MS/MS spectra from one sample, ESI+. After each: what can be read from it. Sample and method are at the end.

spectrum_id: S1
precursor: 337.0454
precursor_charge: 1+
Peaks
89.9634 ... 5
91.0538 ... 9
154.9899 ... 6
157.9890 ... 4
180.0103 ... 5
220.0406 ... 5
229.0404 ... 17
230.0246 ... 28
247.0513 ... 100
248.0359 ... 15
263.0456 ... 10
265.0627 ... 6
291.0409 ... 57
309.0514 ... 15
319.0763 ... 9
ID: Likely iron adduct ion: FeC13H17N2O5+. Retention 57 s.

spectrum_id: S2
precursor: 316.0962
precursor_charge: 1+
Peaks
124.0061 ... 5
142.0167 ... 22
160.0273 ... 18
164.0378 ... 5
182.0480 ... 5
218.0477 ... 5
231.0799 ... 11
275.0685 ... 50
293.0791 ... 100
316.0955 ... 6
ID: Likely calcium adduct ion: CaC16H20O4+. Retention 60 s.

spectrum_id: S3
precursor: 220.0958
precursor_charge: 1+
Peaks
84.0443 ... 11 "C4H6NO+ (loss of C8H8O2)"
90.0545 ... 10 "C3H8NO2+ (loss of C9H6O)"
91.0536 ... 100 "C7H7+ (loss of C5H7NO3)"
133.0640 ... 5 "C9H9O+ (loss of C3H5NO2)"
154.9415 ... 5
157.0675 ... 7
172.9517 ... 13
190.9619 ... 8
196.9316 ... 9
197.0023 ... 6
203.0738 ... 7
220.0955 ... 62 "C12H14NO3+ precursor"
ID: Ion formula probably C12H14NO3+. Retention 73 s.

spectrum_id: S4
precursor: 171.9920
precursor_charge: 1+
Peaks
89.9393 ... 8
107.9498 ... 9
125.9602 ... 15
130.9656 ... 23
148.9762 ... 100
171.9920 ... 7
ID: Likely inorganic or metal-containing ion. Retention 98 s.

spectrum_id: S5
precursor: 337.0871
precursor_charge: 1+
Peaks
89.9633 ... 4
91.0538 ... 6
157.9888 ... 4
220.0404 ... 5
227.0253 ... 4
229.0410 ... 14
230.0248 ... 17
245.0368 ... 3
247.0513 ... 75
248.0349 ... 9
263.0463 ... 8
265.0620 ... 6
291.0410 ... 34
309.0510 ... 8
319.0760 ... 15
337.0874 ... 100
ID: Neutral losses: H2O to 319.0760. Fragments with one fitting formula: 91.0538 C7H7+. Retention 63 s.

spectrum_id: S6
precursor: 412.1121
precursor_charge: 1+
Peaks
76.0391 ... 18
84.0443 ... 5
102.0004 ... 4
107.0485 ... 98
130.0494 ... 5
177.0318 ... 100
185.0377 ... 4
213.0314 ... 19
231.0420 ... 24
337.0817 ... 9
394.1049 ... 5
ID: Tentative formulas, best first: C17H19FN3O8+ (score 0.15, explains 83%). Fragments with one fitting formula: 130.0494 C5H8NO3+, 107.0485 C7H7O+, 76.0391 C2H6NO2+. Retention 58 s.

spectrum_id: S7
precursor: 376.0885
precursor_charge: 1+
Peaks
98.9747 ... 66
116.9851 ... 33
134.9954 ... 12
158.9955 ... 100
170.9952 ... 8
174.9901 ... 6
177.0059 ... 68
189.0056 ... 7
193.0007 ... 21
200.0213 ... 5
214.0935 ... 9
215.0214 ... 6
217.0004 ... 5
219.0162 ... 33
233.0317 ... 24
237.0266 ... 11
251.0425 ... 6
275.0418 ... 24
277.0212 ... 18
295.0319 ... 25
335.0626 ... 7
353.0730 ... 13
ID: Likely metal adduct ion. Retention 87 s.

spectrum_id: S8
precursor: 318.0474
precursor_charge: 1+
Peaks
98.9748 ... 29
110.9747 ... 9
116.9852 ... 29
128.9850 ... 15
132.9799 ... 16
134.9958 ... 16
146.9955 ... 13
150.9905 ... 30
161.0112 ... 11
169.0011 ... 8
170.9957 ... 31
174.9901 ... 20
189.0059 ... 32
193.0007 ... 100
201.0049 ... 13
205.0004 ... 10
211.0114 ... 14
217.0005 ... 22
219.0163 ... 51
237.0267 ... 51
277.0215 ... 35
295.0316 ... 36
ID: Likely metal adduct ion. Retention 82 s.

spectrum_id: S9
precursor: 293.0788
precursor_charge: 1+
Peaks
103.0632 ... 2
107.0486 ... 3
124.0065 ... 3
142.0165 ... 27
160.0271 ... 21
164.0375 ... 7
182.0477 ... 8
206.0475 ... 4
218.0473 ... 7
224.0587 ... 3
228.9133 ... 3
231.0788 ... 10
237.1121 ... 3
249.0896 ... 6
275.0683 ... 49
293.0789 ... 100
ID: Likely calcium adduct ion: CaC12H17N2O4+. Retention 58 s.

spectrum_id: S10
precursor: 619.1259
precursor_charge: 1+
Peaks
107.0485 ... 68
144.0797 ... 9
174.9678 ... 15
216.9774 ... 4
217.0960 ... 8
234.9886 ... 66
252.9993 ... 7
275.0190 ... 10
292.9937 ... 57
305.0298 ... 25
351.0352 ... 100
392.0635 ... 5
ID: Fragments with one fitting formula: 144.0797 C10H10N+, 107.0485 C7H7O+. Retention 85 s.

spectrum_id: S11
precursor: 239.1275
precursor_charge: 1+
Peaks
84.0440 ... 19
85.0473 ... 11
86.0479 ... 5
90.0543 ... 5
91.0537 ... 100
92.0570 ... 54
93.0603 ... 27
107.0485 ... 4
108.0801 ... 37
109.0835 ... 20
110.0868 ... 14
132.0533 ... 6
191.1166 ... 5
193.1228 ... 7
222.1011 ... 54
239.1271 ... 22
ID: Ion formula probably C12H17N2O3+. What was isolated is the M+2 isotope of that ion. Retention 64 s.

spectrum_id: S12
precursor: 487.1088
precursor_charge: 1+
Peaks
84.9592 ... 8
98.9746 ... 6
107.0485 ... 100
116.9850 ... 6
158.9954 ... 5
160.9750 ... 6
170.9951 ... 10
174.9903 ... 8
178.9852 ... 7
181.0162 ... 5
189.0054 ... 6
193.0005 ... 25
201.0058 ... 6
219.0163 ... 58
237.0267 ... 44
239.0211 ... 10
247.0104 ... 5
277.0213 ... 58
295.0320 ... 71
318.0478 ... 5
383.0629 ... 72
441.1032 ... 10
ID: Neutral losses: CH2O2 to 441.1032. Fragments with one fitting formula: 107.0485 C7H7O+. Retention 92 s.

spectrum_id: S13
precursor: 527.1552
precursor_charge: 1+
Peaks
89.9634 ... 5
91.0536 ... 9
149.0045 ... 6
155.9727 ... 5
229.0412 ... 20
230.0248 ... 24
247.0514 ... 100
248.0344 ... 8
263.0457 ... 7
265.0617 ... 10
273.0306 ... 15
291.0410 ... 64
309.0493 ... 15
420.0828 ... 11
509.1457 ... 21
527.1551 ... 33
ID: Neutral losses: H2O to 509.1457. Fragments with one fitting formula: 91.0536 C7H7+. Retention 56 s.

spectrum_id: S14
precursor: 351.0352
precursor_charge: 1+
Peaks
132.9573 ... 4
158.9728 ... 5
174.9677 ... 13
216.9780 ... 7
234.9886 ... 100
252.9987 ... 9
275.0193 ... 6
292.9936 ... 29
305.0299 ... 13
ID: Likely iron adduct ion: FeC11H19O9+. Retention 89 s.

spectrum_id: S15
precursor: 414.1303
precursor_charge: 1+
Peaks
76.0213 ... 35 "C2H6NS+"
107.0484 ... 63 "C7H7O+"
116.0157 ... 7 "C4H6NOS+"
130.0490 ... 7 "C5H8NO3+"
144.0105 ... 9 "C5H6NO2S+"
162.0209 ... 46 "C5H8NO3S+"
179.0473 ... 100
182.0622 ... 6 "C9H12NOS+"
233.0576 ... 19
285.0885 ... 5 "C12H17N2O4S+ (loss of C5H7NO3)"
308.0891 ... 20 "C10H18N3O6S+ (loss of C7H6O)"
ID: Tentatively S-(4-Hydroxybenzyl)glutathione, NC(CCC(=O)NC(CSCc1ccc(O)cc1)C(=O)NCC(=O)O)C(=O)O or a related isomer (C17H23N3O7S, [M+H]+). Retention 84 s.
Possible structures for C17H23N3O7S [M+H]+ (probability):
- S-(4-Hydroxybenzyl)glutathione, NC(CCC(=O)NC(CSCc1ccc(O)cc1)C(=O)NCC(=O)O)C(=O)O, p=17%
- NC(CCC(=O)NC(CSCc1ccccc1O)C(=O)NCC(=O)O)C(=O)O, p=3%
- none of these, p=80%

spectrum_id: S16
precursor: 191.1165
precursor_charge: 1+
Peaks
84.0440 ... 66 "C4H6NO+ (loss of C7H9N)"
91.0537 ... 100 "C7H7+ (loss of C4H8N2O)"
105.9623 ... 38
108.0801 ... 45 "C7H10N+ (loss of C4H5NO)"
149.9519 ... 9
167.9623 ... 10
167.9761 ... 6
174.0907 ... 4 "C11H12NO+ (loss of NH3)"
191.1169 ... 9 "C11H15N2O+ precursor"
ID: Likely formula C11H14N2O ([M+H]+, ion C11H15N2O+). Retention 61 s.

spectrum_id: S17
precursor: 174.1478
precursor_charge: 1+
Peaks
81.0696 ... 4 "C6H9+ (loss of C3H11NO2)"
91.0537 ... 6 "C7H7+ (loss of C2H13NO2)"
93.0693 ... 6 "C7H9+ (loss of C2H11NO2)"
97.1005 ... 7 "C7H13+ (loss of C2H7NO2)"
121.1004 ... 7 "C9H13+ (loss of 2 H2O + NH3)"
139.1108 ... 5 "C9H15O+ (loss of H2O + NH3)"
150.9743 ... 12
156.1374 ... 100 "C9H18NO+ (loss of H2O)"
174.1478 ... 50 "C9H20NO2+ precursor"
ID: [M+H]+ of C9H19NO2; best candidate, uncertain: 9-aminononanoic acid, NCCCCCCCCC(=O)O. Retention 94 s.
Possible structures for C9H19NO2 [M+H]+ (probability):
- 9-aminononanoic acid, NCCCCCCCCC(=O)O, p=65%
- none of these, p=35%

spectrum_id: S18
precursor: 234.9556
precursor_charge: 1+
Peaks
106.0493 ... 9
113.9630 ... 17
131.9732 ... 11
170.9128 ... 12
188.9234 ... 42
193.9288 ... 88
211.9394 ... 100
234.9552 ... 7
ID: Likely inorganic or metal-containing ion. Retention 66 s.

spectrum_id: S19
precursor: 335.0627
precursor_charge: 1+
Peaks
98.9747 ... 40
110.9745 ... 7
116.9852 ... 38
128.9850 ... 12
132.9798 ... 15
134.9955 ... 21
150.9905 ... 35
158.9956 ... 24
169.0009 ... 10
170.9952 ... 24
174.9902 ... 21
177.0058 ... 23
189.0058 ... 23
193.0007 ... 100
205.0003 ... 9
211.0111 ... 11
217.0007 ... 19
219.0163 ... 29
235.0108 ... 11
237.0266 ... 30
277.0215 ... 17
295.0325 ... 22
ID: Likely metal adduct ion. Retention 81 s.

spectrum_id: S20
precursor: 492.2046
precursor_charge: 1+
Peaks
85.0281 ... 7 "C4H5O2+"
87.0436 ... 11 "C4H7O2+"
97.0278 ... 14 "C5H5O2+"
103.0536 ... 13 "C8H7+"
115.0383 ... 20 "C5H7O3+"
131.0484 ... 100 "C9H7O+"
133.0488 ... 18 "C5H9O4+"
150.0753 ... 6 "C5H12NO4+"
163.0743 ... 46 "C10H11O2+"
ID: Tentatively COc1cc(C=CCO)ccc1OC1OC(COC2OCC(O)(CO)C2O)C(O)C(O)C1O or a related isomer (C21H30O12, [M+NH4]+). Retention 98 s.
Possible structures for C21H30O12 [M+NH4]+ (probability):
- COc1cc(C=CCO)ccc1OC1OC(CO)C(O)C(OC2OCC(O)(CO)C2O)C1O, p=6%
- COc1cc(C=CCOC2OC(COC3OCC(O)(CO)C3O)C(O)C(O)C2O)ccc1O, p=4%
- COc1cc(C=CCO)ccc1OC1OC(COC2OCC(O)(CO)C2O)C(O)C(O)C1O, p=4%
- none of these, p=86%

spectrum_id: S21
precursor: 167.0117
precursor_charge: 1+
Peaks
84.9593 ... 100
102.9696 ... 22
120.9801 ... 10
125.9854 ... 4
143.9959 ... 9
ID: Likely inorganic or metal-containing ion. Retention 92 s.

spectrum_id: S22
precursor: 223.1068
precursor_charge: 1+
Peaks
84.0440 ... 68 "C4H6NO+ (loss of C7H9NO2)"
94.0646 ... 100 "C6H8N+ (loss of C5H7NO3)"
98.9746 ... 6
107.0485 ... 53 "C7H7O+ (loss of C4H8N2O2)"
108.0518 ... 7
116.9850 ... 5
120.0801 ... 21 "C8H10N+ (loss of C3H5NO3)"
130.0491 ... 65 "C5H8NO3+ (loss of C6H7N)"
166.0854 ... 11 "C9H12NO2+ (loss of C2H3NO)"
177.1016 ... 8 "C10H13N2O+ (loss of CH2O2)"
190.9854 ... 8
206.0798 ... 22 "C11H12NO3+ (loss of NH3)"
214.9854 ... 5
223.1071 ... 7 "C11H15N2O3+ precursor"
ID: [M+H]+ of C11H14N2O3; best candidate, uncertain: H-glu(anilide)-oh, NC(CCC(=O)Nc1ccccc1)C(=O)O. Likely class: Carboxylic acids and derivatives. Retention 49 s.
Possible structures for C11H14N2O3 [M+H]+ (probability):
- H-glu(anilide)-oh, NC(CCC(=O)Nc1ccccc1)C(=O)O, p=65%
- none of these, p=35%

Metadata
Sample origin: Cucumis melo
MS platform: Q Exactive
Treatment: TasA
Material: seed radicle
Title: Bacterized roots 3 (missing samples)
Tags: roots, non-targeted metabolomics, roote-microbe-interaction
